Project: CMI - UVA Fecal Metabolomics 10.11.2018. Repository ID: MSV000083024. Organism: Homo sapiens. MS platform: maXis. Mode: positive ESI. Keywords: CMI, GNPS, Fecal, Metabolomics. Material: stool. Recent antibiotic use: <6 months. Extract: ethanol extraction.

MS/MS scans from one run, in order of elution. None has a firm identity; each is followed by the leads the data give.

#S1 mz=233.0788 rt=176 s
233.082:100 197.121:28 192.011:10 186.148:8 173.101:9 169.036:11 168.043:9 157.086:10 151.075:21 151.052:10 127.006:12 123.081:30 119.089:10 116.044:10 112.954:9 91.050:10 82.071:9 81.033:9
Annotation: By mass alone: 157.086 C8H13O3+, 123.081 C8H11O+, 81.033 C5H5O+.

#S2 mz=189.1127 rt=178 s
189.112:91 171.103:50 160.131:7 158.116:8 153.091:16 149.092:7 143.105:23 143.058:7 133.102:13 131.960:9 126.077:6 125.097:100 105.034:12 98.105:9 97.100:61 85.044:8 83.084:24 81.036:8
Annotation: The ion is C9H17O4+. A better scan would help confirm this.

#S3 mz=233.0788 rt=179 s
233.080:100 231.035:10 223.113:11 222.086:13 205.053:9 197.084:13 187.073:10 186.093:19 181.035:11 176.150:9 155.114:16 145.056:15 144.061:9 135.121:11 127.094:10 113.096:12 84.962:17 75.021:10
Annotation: Ion formula probably C11H14NaO4+. A better scan would help confirm this.

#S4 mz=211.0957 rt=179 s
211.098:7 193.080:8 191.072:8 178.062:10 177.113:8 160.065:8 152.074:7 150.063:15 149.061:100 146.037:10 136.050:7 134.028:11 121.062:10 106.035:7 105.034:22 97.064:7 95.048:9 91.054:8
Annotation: By mass alone: 97.064 C6H9O+, 91.054 C7H7+.

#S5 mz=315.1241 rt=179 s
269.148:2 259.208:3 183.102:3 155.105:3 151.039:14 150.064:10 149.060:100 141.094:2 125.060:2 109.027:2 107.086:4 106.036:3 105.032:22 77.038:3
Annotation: [M+H]+ of C18H18O5; probably Diethylene glycol dibenzoate, O=C(OCCOCCOC(=O)c1ccccc1)c1ccccc1 or a near isomer. Confidence 0.85.
Chance of each structure for C18H18O5 [M+H]+: Diethylene glycol dibenzoate, O=C(OCCOCCOC(=O)c1ccccc1)c1ccccc1 42% | not listed 58%
Annotated peaks: 105.032: C7H5O+ | 149.060: C9H9O2+ loss of C9H10O3 | 151.039: C8H7O3+ loss of C10H12O2

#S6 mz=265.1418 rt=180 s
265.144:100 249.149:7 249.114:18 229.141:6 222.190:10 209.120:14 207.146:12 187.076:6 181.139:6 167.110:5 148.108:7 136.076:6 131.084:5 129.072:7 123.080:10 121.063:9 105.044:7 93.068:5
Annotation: By mass alone: 148.108 C5H14N3O2+, 105.044 C6H5N2+.

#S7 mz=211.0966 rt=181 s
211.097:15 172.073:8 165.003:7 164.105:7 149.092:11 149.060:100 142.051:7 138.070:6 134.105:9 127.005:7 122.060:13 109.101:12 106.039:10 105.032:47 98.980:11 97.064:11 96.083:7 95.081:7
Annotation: Ion formula probably C11H15O4+. Confidence 0.87.
Chance of each structure for C11H14O4 [M+H]+: 2-(2-Hydroxyethoxy)ethyl benzoate, O=C(OCCOCCO)c1ccccc1 10% | not listed 90%
Annotated peaks: 109.101: C8H13+ loss of C3H2O4 | 149.060: C9H9O2+ loss of C2H6O2 | 211.097: C11H15O4+ precursor

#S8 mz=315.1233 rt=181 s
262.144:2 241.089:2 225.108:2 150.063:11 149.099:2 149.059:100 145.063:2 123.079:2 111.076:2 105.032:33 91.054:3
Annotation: [M+H]+ of C18H18O5; a weak lead is Diethylene glycol dibenzoate, O=C(OCCOCCOC(=O)c1ccccc1)c1ccccc1 or something close to it. A better scan would help confirm this. Confidence 0.54.
Chance of each structure for C18H18O5 [M+H]+: Diethylene glycol dibenzoate, O=C(OCCOCCOC(=O)c1ccccc1)c1ccccc1 46% | not listed 54%
Annotated peaks: 149.059: C9H9O2+ loss of C9H10O3
